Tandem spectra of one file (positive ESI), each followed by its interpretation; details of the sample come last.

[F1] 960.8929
960.8895;65 precursor
946.8747;100 C60H116NO6+ (CH2 lost)
920.8586;8 C58H114NO6+ (C3H4 lost)
917.8261;3
881.7525;4
102.1285;22
What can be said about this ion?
Best ion formula, uncertain: C61H118NO6+. Retention 10.7 min.

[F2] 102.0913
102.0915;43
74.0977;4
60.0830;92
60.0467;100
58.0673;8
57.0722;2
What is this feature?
Best ion formula, uncertain: C5H12NO+. Retention 16.0 min.

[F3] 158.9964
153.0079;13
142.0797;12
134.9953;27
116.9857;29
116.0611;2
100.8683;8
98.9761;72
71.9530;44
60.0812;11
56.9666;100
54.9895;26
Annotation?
Likely inorganic or metal-containing ion. Retention 18.1 min.

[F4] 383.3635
383.3656;100 precursor
301.2881;4 C22H37+ (C6H10 lost)
247.2448;6
229.1912;3
201.1641;3 C15H21+
189.1638;4 C14H21+
175.1454;3
163.1492;4
161.1313;13 C12H17+
149.1313;7 C11H17+
147.1156;16 C11H15+
135.1155;12 C10H15+
133.1005;10 C10H13+
131.0847;3 C10H11+
123.1163;4 C9H15+
121.1014;5 C9H13+
119.0834;4
81.0718;3
What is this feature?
Best ion formula, uncertain: C28H47+. Class: Steroids and steroid derivatives. Retention 10.9 min.
Chance of each structure: Campesterol, CC(C)C(C)CCC(C)C1CCC2C3CC=C4CC(O)CCC4(C)C3CCC12C as [M+H-H2O]+, p=0.10; 6alpha-hydroxycampestanol, CC(C)C(C)CCC(C)C1CCC2C3CC(O)C4CC(O)CCC4(C)C3CCC12C as [M+H-2H2O]+, p=0.10; C=C1CCC2(C)C(=CCC3C2CCC2(C)C(C(C)CCCC(C)C)CCC32)C1 as [M+H]+, p=0.05; CC(C)CCCCC(C)C1CCC2C3CC=C4CC(O)CCC4(C)C3CCC12C as [M+H-H2O]+ (in silico), p=0.04; CC(CCCC(C)(C)C)C1CCC2C3CC=C4CC(O)CCC4(C)C3CCC12C as [M+H-H2O]+, p=0.04; something else, p=0.67

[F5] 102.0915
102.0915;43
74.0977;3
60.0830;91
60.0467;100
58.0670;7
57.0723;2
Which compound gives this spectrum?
Best ion formula, uncertain: C5H12NO+. Retention 12.4 min.

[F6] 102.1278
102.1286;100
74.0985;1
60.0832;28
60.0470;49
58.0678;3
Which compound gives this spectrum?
Best ion formula, uncertain: C6H16N+. Retention 11.4 min.

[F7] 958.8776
958.8751;100 precursor
944.8592;71 C60H114NO6+ (CH2 lost)
944.3697;4
916.3316;10
612.8819;4
611.8765;4
102.1287;36
88.1133;2
Identity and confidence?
Best ion formula, uncertain: C61H116NO6+. Retention 10.5 min.

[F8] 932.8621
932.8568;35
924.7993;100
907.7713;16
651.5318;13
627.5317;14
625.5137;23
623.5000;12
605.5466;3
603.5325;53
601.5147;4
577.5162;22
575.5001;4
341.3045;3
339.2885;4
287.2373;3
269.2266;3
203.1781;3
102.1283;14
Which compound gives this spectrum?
Ion formula C59H114NO6+; adduct and structure open. Much of the strong signal is not assigned to this ion. Retention 10.5 min.

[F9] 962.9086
962.9090;23 precursor
936.8908;100 C59H118NO6+ (C2H2 lost)
936.7936;8
922.8776;4
883.7705;16
102.1278;5
Best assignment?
Best ion formula, uncertain: C61H120NO6+. Class: Glycerolipids. Retention 10.9 min.

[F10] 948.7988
948.7988;100 precursor
931.7689;4 C61H103O6+ (NH3 lost)
892.8263;17
892.7455;4 C58H100O6+•
886.7839;17
869.7507;2
868.8445;1
651.5311;2 C43H71O4+
649.5183;5 C43H69O4+
647.5002;2 C43H67O4+
627.5305;7 C41H71O4+
625.5160;1 C41H69O4+
603.5312;15 C39H71O4+
601.5172;6 C39H69O4+
599.4995;2 C39H67O4+
589.5175;4 C38H69O4+
587.4988;2 C38H67O4+
577.5179;1 C37H69O4+
What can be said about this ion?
Ion formula C61H106NO6+; adduct and structure open. Retention 10.4 min.

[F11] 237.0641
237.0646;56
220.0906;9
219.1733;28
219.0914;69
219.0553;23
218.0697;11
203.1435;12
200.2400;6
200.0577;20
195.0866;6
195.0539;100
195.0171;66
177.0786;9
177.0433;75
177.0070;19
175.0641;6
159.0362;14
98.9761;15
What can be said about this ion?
Likely metal adduct ion. Retention 18.1 min.

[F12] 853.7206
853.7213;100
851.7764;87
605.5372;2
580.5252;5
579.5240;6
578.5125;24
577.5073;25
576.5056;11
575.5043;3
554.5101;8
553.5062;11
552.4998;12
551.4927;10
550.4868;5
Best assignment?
Best ion formula, uncertain: C53H98NaO6+. This ion alone may not settle the call. Much of the strong signal is not assigned to this ion. Retention 10.4 min.

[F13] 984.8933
984.8925;40 precursor
970.8764;100 C62H116NO6+ (CH2 lost)
970.7120;3
929.8256;22
929.7570;13
102.1282;12
What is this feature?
Best ion formula, uncertain: C63H118NO6+. Retention 10.6 min.

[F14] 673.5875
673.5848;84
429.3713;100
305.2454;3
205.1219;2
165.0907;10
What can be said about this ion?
Candidate ion formulas, none certain: C47H77O2+ 0.38; C45H78NaO2+ 0.14. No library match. Retention 11.1 min.

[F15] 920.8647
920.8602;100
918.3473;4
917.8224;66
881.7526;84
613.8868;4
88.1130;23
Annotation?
Best ion formula, uncertain: C58H114NO6+. This scan alone may not settle the call. Much of the strong signal is not assigned to this ion. Retention 10.7 min.

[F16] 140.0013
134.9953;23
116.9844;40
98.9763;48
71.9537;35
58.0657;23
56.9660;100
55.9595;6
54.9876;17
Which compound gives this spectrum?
Likely inorganic or metal-containing ion. Retention 18.0 min.

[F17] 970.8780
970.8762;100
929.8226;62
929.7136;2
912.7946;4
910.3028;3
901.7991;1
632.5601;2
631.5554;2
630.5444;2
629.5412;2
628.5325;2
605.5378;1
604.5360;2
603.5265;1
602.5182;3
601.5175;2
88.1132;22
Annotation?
Best ion formula, uncertain: C62H116NO6+. Retention 10.5 min.

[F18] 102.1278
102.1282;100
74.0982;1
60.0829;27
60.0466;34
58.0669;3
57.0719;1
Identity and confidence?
Best ion formula, uncertain: C6H16N+. Retention 11.8 min.

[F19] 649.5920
649.5879;27 precursor
386.3743;5
373.3087;2
371.3575;23
369.3500;100 C27H45+
361.3101;3
259.2386;2
243.2100;3
175.1469;3
161.1306;4
147.1155;4
Best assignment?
Tentatively the lipid CE 18:2 (C45H76O2, [M+H]+). Retention 10.8 min.

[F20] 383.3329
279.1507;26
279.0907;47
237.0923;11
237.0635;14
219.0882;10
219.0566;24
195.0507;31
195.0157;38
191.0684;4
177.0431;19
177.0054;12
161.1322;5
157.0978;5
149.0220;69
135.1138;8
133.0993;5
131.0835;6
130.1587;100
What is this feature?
Low-mass fragments fit 161.1322 C12H17+, 130.1587 C8H20N+. No formula scored well. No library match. Retention 11.3 min.

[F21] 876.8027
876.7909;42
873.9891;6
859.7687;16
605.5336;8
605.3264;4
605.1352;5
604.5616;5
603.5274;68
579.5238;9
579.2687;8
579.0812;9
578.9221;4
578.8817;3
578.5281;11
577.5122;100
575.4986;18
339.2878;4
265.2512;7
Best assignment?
Best ion formula, uncertain: C55H106NO6+. This spectrum alone may not be enough to confirm it. Retention 10.6 min.

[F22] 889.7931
889.7958;39 precursor
875.7859;3
858.7564;4 C54H100NO6+ (CH5N lost)
604.5345;8
603.5324;5
602.5203;100
601.5164;62
592.5344;3
590.5201;3
578.5197;88
577.5163;59
576.5042;92
575.5012;62
313.2714;2
265.2509;4
263.2354;3
239.2354;3
59.0628;4
What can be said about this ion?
Best ion formula, uncertain: C55H105N2O6+. This ion alone may not settle the call. Retention 10.4 min.

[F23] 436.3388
436.3444;7 precursor
431.3825;16
431.3463;3
391.2816;38 C24H39O4+ (C2H7N lost)
383.3272;11
279.1565;7
209.0818;9 C11H13O4+
191.0715;6 C11H11O3+
167.0334;13 C8H7O4+
149.0226;100 C8H5O3+
What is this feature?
Ion C26H46NO4+, likely [M+NH4]+ of C26H42O4; structure open. This scan alone may not settle the call. Retention 11.3 min.
Chance of each structure for C26H42O4 [M+NH4]+: Dinonyl phthalate, CCCCCCCCCOC(=O)c1ccccc1C(=O)OCCCCCCCCC, p=0.07; dinonan-2-yl benzene-1,3-dicarboxylate, CCCCCCCC(C)OC(=O)c1cccc(C(=O)OC(C)CCCCCCC)c1, p=0.03; something else, p=0.90

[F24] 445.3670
445.3635;24 precursor
436.3424;7
431.4060;7
431.3789;11
431.3552;4
417.3662;4
391.2844;51
383.3275;20 C27H43O+ (C2H6O2 lost)
307.2948;7
279.1595;16
279.0976;6
209.0808;13
193.0876;4
191.0696;14 C11H11O3+
167.0321;25
165.0944;4
149.0231;100 C8H5O3+
139.0725;12
What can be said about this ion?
Best ion formula, uncertain: C29H49O3+. This spectrum alone may not be enough to confirm it. Retention 11.3 min.

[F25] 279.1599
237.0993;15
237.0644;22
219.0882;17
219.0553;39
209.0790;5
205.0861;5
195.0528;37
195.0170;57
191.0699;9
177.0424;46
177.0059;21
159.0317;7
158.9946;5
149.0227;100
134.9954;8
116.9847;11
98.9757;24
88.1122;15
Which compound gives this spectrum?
Ion formula C16H23O4+; adduct and structure open. May be an in-source fragment. Much of the strong signal is not assigned to this ion. Retention 11.6 min.

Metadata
Species: Homo sapiens
Material: plasma
Project: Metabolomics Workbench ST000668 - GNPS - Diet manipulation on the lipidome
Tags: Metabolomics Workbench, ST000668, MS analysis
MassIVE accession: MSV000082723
